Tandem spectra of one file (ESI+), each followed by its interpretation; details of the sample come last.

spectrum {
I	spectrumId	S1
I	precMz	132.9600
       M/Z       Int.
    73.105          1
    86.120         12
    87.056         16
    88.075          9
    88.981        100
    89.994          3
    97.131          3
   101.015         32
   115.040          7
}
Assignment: Likely inorganic or metal-containing ion. A better scan would help confirm this. Eluted at 499 s.

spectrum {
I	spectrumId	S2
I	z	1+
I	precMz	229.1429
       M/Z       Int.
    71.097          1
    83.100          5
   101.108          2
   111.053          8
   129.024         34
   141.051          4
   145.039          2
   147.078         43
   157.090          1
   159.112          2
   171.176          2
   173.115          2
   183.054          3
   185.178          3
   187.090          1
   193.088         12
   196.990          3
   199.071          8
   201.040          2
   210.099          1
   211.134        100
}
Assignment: Ion formula probably C12H21O4+. A better scan would help confirm this. Eluted at 504 s.
Peak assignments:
211.134 C12H19O3+ loss of H2O

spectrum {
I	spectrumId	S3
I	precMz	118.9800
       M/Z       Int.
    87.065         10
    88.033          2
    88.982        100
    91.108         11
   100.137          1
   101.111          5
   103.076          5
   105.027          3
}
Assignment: Likely inorganic or metal-containing ion. A better scan would help confirm this. Eluted at 497 s.

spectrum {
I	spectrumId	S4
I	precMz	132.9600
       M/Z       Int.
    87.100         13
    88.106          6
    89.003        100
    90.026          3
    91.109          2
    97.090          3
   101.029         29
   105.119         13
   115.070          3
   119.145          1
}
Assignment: Likely inorganic or metal-containing ion. A better scan would help confirm this. Eluted at 496 s.

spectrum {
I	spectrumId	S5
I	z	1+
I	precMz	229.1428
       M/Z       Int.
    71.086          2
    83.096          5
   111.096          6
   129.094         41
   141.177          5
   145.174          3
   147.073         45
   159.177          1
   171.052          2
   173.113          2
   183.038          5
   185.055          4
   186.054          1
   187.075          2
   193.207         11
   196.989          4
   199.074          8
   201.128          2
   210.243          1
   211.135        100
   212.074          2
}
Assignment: Ion formula probably C12H21O4+. A better scan would help confirm this. Eluted at 502 s.
Peak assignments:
211.135 C12H19O3+ loss of H2O

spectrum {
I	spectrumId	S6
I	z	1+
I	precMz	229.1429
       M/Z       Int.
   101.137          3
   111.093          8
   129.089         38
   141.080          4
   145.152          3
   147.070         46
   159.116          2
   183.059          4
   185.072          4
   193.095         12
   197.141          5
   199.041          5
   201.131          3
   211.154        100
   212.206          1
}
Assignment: Composition C12H21O4+; not identified further. A better scan would help confirm this. Much of the strong signal is not assigned to this ion. Eluted at 499 s.

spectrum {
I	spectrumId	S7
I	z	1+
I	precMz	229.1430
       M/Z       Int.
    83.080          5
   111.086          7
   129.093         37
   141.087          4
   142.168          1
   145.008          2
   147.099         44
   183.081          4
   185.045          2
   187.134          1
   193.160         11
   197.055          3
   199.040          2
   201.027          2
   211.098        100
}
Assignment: Ion formula probably C12H21O4+. A better scan would help confirm this. Much of the strong signal is not assigned to this ion. Eluted at 496 s.

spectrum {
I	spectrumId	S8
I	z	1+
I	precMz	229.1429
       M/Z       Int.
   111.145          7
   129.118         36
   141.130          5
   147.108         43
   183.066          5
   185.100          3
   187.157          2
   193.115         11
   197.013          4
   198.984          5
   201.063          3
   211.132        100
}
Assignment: Ion formula probably C12H21O4+. A better scan would help confirm this. Eluted at 498 s.
Peak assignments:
211.132 C12H19O3+ loss of H2O

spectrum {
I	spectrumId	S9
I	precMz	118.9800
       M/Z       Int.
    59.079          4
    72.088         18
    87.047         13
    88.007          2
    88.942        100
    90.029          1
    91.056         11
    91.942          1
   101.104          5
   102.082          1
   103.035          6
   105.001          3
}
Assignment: Likely inorganic or metal-containing ion. A better scan would help confirm this. Eluted at 498 s.

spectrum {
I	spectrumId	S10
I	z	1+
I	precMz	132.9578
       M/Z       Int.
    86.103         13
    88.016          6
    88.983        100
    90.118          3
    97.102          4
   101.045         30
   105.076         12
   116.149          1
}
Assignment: Likely inorganic or metal-containing ion. A better scan would help confirm this. Eluted at 504 s.

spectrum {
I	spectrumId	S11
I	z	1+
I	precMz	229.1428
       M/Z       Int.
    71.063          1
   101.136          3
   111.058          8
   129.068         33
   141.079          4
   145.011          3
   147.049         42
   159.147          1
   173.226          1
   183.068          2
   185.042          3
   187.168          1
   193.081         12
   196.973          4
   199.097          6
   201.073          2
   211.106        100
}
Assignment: Ion formula probably C12H21O4+. A better scan would help confirm this. Much of the strong signal is not assigned to this ion. Eluted at 501 s.

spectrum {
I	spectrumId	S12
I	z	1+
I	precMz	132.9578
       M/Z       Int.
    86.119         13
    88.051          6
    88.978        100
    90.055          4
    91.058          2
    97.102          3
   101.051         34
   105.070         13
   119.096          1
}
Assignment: Likely inorganic or metal-containing ion. A better scan would help confirm this. Eluted at 502 s.

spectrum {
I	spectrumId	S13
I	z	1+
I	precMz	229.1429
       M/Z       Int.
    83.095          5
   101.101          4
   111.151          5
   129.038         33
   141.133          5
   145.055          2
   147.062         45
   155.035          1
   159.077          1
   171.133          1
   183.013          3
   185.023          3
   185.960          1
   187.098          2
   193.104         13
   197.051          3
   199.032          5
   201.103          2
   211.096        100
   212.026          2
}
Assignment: Composition C12H21O4+; not identified further. A better scan would help confirm this. Much of the strong signal is not assigned to this ion. Eluted at 500 s.

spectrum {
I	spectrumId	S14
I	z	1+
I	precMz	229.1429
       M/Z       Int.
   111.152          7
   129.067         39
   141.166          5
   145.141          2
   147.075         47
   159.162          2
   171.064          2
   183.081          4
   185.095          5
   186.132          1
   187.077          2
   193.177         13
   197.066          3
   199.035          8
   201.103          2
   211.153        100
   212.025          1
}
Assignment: Ion formula probably C12H21O4+. A better scan would help confirm this. Much of the strong signal is not assigned to this ion. Eluted at 504 s.

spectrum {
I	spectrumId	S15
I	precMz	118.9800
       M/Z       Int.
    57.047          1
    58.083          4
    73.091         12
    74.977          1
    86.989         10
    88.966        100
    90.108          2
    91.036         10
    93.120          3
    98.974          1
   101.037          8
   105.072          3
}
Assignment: Likely inorganic or metal-containing ion. A better scan would help confirm this. Eluted at 500 s.

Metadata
Organism: Homo sapiens
MS platform: LTQ Orbitrap Velos (Thermo Scientific)
Preparation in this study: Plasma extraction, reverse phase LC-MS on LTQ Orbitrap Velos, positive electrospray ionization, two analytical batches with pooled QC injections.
Run details: material: maternal plasma
Data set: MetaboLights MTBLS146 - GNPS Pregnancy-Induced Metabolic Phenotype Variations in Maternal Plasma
Tags: Homo sapiens
